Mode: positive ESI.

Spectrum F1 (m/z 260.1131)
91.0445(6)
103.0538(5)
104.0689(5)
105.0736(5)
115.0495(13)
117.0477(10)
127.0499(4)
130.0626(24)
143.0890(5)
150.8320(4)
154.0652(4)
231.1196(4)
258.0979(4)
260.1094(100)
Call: Low-mass fragments fit 127.0499 C5H7N2O2+, 115.0495 C4H7N2O2+. Observed at 826 s.

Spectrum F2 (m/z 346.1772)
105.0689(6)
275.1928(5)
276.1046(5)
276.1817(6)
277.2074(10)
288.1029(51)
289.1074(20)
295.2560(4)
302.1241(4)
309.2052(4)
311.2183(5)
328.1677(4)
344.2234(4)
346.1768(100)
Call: No annotation. Observed at 827 s.

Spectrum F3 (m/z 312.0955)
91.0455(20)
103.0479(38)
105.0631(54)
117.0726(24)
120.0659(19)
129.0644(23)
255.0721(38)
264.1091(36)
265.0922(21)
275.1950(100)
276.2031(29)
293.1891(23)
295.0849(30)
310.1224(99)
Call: Low-mass fragments fit 120.0659 C4H10NO3+. Observed at 799 s.

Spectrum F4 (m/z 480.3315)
105.0661(6)
107.0807(2)
109.0957(1)
119.0812(2)
319.2411(5) (C24H31+)
337.2489(20)
412.2825(100)
413.2835(2)
426.2948(8)
427.3027(2)
430.2927(49) (C26H40NO4+ (loss of CH6O2))
444.3009(1)
448.3010(12)
466.3129(9)
Call: [M+H]+ of C27H45NO6; a weak lead is COC1CC2C(C(O)CC3CC(O)CCC32C)C2CCC(C(C)CCC(=O)NCC(=O)O)C12C or something close to it. Likely class: Steroids and steroid derivatives. (p = 0.50). Observed at 865 s.
Ranked candidates for C27H45NO6 [M+H]+: COC1CCC2(C)C(C1)CC(O)C1C2CC(O)C2(C)C(C(C)CCC(=O)NCC(=O)O)CCC12 (0.10); COC1CC2CC(O)CCC2(C)C2CC(O)C3(C)C(C(C)CCC(=O)NCC(=O)O)CCC3C12 (0.08); COC1CC2C(C(O)CC3CC(O)CCC32C)C2CCC(C(C)CCC(=O)NCC(=O)O)C12C (0.05); not listed (0.77)

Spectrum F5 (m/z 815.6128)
337.2529(36) (C24H33O+)
354.2736(49)
355.2764(26) (C23H35N2O+)
372.2859(28)
373.2812(20)
390.2989(18) (C24H40NO3+)
391.2873(11)
408.3089(100)
409.3108(57) (C28H41O2+)
410.3265(15) (C24H44NO4+)
412.2802(22)
466.3188(21) (C26H44NO6+)
488.2921(45)
489.2838(20) (C28H41O7+)
Call: Tentative composition C48H83N2O8+. This scan alone may not settle the call. (p = 0.70). Observed at 871 s.

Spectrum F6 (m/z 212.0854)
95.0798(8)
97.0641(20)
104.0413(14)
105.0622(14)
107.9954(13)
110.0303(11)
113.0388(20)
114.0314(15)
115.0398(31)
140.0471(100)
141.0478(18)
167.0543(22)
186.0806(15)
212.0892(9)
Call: No confident match or formula. Observed at 829 s.

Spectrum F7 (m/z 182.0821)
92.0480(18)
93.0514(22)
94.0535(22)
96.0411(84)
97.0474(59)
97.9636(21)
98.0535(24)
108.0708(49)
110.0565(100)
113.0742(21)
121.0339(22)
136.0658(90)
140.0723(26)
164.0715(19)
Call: Tentative composition C9H12NO3+. This scan alone may not settle the call. Some main peaks are unassigned, so the spectrum may be mixed. Observed at 831 s.

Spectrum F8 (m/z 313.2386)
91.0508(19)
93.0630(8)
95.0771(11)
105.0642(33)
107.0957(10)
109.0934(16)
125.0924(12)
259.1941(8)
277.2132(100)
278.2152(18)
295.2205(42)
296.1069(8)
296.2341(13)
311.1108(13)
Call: Tentative composition C18H33O4+. This ion alone may not settle the call. Some main peaks are unassigned, so the spectrum may be mixed. Observed at 848 s.

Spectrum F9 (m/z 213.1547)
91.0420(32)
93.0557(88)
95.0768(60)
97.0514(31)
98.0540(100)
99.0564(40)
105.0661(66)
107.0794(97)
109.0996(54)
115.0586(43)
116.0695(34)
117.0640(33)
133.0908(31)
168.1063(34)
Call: The ion at 107.0794 would be the monomer if this is a proton-bound dimer. Observed at 844 s.

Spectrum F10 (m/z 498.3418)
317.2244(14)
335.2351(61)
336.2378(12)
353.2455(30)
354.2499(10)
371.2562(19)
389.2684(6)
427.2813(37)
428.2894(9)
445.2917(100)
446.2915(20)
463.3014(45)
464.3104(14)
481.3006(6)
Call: Composition C27H48NO7+; not identified further. Observed at 838 s.

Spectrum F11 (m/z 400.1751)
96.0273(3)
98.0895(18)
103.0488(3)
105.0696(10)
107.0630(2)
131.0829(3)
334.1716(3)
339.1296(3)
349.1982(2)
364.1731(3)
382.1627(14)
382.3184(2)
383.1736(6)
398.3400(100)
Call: Precursor loses H2O to 382.1627. Low-mass fragments fit 105.0696 C8H9+. Observed at 830 s.

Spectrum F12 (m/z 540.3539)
105.0653(4)
319.2366(5)
337.2493(14)
338.2535(3)
394.2738(3)
468.3088(37)
469.3107(11)
486.3199(100) (C29H44NO5+ (loss of 3 H2O))
487.3216(30)
488.3263(6)
504.3281(34)
505.3354(10)
522.3425(17) (C29H48NO7+ (loss of H2O))
523.3425(6)
Call: C29H50NO8+; most likely C29H49NO8 as [M+H]+. No structure assigned. Likely class: Steroids and steroid derivatives. (p = 0.86). Observed at 822 s.
Ranked candidates for C29H49NO8 [M+H]+: CC(CCC(=O)NCC(=O)OCC(O)CO)C1CCC2C3C(O)CC4CC(O)CCC4(C)C3CC(O)C12C (in silico) (0.21); not listed (0.79)

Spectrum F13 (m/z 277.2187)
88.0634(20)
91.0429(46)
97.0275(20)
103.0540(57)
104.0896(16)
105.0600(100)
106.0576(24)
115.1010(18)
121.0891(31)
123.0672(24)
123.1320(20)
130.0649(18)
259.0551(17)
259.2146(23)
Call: No annotation. Observed at 848 s.

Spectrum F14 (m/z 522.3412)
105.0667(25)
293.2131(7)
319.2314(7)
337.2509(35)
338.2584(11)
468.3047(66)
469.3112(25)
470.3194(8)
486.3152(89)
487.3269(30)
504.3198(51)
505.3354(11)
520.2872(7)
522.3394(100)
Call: Tentative composition C29H48NO7+. This ion alone may not settle the call. Observed at 823 s.

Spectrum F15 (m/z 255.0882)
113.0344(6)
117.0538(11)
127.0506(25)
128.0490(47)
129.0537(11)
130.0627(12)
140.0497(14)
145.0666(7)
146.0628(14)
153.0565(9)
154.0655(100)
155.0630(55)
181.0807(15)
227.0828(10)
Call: Probably not a sample metabolite as such: calcium adduct ion, CaC9H17N3O3+. (p = 0.50). Observed at 855 s.

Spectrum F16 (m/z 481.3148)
105.0675(15)
317.2211(29)
335.2378(100) (C24H31O+)
336.2316(25)
353.2461(64) (C24H33O2+)
354.2456(27)
371.2468(24)
410.2665(43)
427.2863(38) (C27H39O4+ (loss of 3 H2O))
428.2836(28)
445.2928(59) (C27H41O5+ (loss of 2 H2O))
446.2949(25)
463.2953(17)
479.2676(19)
Call: Tentative composition C27H45O7+. This ion alone may not settle the call. (p = 0.57). Observed at 842 s.

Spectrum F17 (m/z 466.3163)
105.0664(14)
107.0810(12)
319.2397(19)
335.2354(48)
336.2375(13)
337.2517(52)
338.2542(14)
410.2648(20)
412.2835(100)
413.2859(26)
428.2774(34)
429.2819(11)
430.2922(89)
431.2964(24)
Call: [M+H]+ of C26H43NO6; probably glycocholic acid, CC(CCC(=O)NCC(=O)O)C1CCC2C3C(O)CC4CC(O)CCC4(C)C3CC(O)C12C or a near isomer. Observed at 852 s.

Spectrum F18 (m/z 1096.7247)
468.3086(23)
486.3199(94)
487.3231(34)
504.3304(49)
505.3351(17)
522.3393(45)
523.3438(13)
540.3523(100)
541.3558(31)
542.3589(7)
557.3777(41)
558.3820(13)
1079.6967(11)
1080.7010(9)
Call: Tentative composition C58H102N3O16+. This ion alone may not settle the call. Some main peaks are unassigned, so the spectrum may be mixed. Observed at 824 s.

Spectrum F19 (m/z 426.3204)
91.0491(2)
105.0665(4)
107.0833(3)
109.0956(2)
119.0822(2)
319.2448(2)
337.2484(8)
338.2510(2)
355.2622(100) (C24H35O2+ (loss of H9NO3))
356.2657(21)
357.2637(3)
373.2721(22) (C24H37O3+ (loss of 2 H2O + NH3))
374.2770(5)
391.2797(1)
Call: [M+NH4]+ of C24H40O5; probably cholic acid, CC(CCC(=O)O)C1CCC2C3C(O)CC4CC(O)CCC4(C)C3CC(O)C12C or a near isomer. Likely class: Steroids and steroid derivatives. This scan alone may not settle the call. (p = 0.84). Observed at 814 s.
Ranked candidates for C24H40O5 [M+NH4]+: cholic acid, CC(CCC(=O)O)C1CCC2C3C(O)CC4CC(O)CCC4(C)C3CC(O)C12C (0.37); Muricholic acid, CC(CCC(=O)O)C1CCC2C3C(O)C(O)C4CC(O)CCC4(C)C3CCC12C (0.08); CC(CCC(=O)O)C1C(O)CC2C3C(O)CC4CCCCC4(C)C3CC(O)C21C (0.05); CC(CCC(=O)O)C1CC(O)C2C3CCC4CC(O)CCC4(C)C3C(O)CC12C (0.04); 1,3,12-Trihydroxycholan-24-oic acid, CC(CCC(=O)O)C1CCC2C3CCC4CC(O)CC(O)C4(C)C3CC(O)C12C (0.03); not listed (0.43)

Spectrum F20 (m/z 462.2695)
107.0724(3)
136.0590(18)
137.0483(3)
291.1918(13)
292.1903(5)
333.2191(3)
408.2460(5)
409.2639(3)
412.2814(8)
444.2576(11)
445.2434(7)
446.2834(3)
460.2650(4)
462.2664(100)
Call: Precursor loses NH3 to 445.2434, H2O to 444.2576. Observed at 874 s.

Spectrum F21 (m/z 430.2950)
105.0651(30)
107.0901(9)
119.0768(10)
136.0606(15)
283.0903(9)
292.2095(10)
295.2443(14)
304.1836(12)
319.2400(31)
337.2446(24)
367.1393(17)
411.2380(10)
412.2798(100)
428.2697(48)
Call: Tentative composition C26H40NO4+. Observed at 853 s.

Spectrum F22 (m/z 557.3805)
105.0644(4)
132.0616(4)
337.2513(8) (C19H33N2O3+)
468.3090(19)
469.3121(6)
486.3194(100)
487.3231(29)
488.3241(5)
504.3300(60) (C29H46NO6+ (loss of 2 H2O + NH3))
505.3329(17)
506.3354(4)
522.3392(48) (C29H48NO7+ (loss of H2O + NH3))
523.3420(17)
540.3535(9) (C29H50NO8+ (loss of NH3))
Call: C29H53N2O8+; most likely C29H49NO8 as [M+NH4]+. No structure assigned. Likely class: Steroids and steroid derivatives. (p = 0.88). Observed at 823 s.
Ranked candidates for C29H49NO8 [M+NH4]+: CC(CCC(=O)NCC(=O)OCC(O)CO)C1CCC2C3C(O)CC4CC(O)CCC4(C)C3CC(O)C12C (in silico) (0.21); not listed (0.79)

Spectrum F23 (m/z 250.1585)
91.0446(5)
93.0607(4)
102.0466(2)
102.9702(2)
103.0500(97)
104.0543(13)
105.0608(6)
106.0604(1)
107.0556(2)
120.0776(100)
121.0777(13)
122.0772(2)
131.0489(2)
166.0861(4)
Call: Formula candidates: C10H24N3O2S+ (67% of fragment height). Observed at 805 s.

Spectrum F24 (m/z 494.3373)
105.0656(7) (C3H9N2O2+)
319.2412(8) (C24H31+)
337.2505(24)
338.2540(6)
412.2832(40) (C26H38NO3+ (loss of C4H6N2))
413.2852(11)
430.2896(8)
440.3148(100) (C28H42NO3+ (loss of C2H2N2))
441.3189(27)
442.3213(5)
458.3247(31)
459.3256(8)
476.3330(12)
494.3419(8) (C30H44N3O3+ (precursor))
Call: Tentative composition C30H44N3O3+. Likely class: Steroids and steroid derivatives. (p = 0.58). Observed at 878 s.
Ranked candidates for C30H43N3O3 [M+H]+: CC(CCc1ncc2ccncc2n1)C1CCC2C3C(O)CC4CC(O)CCC4(C)C3CC(O)C12C (0.04); CC(CCc1ncc2ncccc2n1)C1CCC2C3C(O)CC4CC(O)CCC4(C)C3CC(O)C12C (0.04); CC(CCc1ncc2cccnc2n1)C1CCC2C3C(O)CC4CC(O)CCC4(C)C3CC(O)C12C (0.04); CC(CCc1ncc2cnccc2n1)C1CCC2C3C(O)CC4CC(O)CCC4(C)C3CC(O)C12C (0.03); not listed (0.85)

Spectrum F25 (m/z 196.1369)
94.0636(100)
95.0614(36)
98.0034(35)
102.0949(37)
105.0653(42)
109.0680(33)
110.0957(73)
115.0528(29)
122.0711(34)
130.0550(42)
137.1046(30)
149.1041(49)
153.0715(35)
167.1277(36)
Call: Not annotated. Observed at 793 s.

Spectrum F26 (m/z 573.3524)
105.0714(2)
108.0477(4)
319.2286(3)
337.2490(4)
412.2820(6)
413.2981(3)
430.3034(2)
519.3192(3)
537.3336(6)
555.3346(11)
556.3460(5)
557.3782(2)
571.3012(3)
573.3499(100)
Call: Precursor loses 2 H2O to 537.3336, 3 H2O to 519.3192. Observed at 856 s.

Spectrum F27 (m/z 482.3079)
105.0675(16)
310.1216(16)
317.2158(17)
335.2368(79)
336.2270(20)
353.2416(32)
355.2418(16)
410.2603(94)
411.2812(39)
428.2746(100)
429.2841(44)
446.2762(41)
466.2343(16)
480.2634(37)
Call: Precursor loses 3 H2O to 428.2746. Formula candidates: C23H49NO5PS+ (67% of fragment height). Observed at 812 s.

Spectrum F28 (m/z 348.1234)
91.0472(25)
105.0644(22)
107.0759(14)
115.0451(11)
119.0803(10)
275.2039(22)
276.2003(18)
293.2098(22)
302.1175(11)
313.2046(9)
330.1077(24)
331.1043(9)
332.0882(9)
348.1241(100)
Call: Precursor loses CH2O2 to 302.1175. Observed at 803 s.

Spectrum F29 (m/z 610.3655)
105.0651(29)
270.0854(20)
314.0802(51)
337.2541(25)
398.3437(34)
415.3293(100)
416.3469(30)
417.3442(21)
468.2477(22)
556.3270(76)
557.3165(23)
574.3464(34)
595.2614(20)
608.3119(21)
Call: Precursor loses 2 H2O to 574.3464. Low-mass fragments fit 105.0651 C3H9N2O2+. Observed at 836 s.

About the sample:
Sample origin: Niallia circulans
Mass spectrometer: micrOTOF-Q II
Preparation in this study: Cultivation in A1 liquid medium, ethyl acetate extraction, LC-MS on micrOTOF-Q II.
This injection: medium: A1 liquid medium; extract: ethyl acetate; material: culture extract
Title: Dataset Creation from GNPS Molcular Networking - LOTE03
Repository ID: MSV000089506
